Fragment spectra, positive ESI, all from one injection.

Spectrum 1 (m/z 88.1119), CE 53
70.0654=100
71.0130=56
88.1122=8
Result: Composition C5H14N+; not identified further. The spectrum may be mixed. It comes off at 23.7 min.

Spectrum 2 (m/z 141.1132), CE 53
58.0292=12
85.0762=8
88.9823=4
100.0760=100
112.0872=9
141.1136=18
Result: Tentative composition C6H13N4+. Much of the strong signal is not assigned to this ion. It comes off at 23.8 min.

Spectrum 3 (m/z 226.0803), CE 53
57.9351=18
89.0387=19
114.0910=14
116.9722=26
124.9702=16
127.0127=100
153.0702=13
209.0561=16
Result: Composition C12H15ClNO+; not identified further. What was isolated is the M+2 isotope of that ion. It comes off at 23.8 min.

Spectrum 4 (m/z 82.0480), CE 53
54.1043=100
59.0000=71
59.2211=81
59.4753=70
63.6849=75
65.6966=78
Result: Composition C4H5N2+; not identified further. What was isolated is the M+1 isotope of that ion. It comes off at 23.8 min.

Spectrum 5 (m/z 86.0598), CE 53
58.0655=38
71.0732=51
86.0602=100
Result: Ion C4H8NO+, likely [M+H]+ of C4H7NO; structure open. The spectrum may be mixed. It comes off at 23.8 min.

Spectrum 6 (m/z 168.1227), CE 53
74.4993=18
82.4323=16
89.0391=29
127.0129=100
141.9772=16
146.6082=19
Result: Tentative composition C6H18NO4+. Another ion of the same compound would help confirm this. Much of the strong signal is not assigned to this ion. The spectrum may be mixed. It comes off at 23.8 min.

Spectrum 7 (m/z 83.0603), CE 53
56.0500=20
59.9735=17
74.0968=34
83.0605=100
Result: Ion C4H7N2+, likely [M+H]+ of C4H6N2; structure open. It comes off at 23.8 min.

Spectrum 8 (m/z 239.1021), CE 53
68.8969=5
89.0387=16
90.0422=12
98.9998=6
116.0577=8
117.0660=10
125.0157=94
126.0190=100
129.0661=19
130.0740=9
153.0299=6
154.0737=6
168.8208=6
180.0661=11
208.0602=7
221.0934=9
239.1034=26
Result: Composition C13H17ClNO+; not identified further. What was isolated is the M+1 isotope of that ion. It comes off at 23.8 min.

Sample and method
Organism: Rattus norvegicus
Mass spectrometer: Thermo Q Exactive Orbitrap
Material: serum
Health: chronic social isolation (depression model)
Time: 3 weeks treatment
Treatment: vehicle (saline)
Run details: group: Chronic social isolation; chromatography: HILIC; SeQuant ZIC-HILIC (150 x 2.1mm,5um)
Data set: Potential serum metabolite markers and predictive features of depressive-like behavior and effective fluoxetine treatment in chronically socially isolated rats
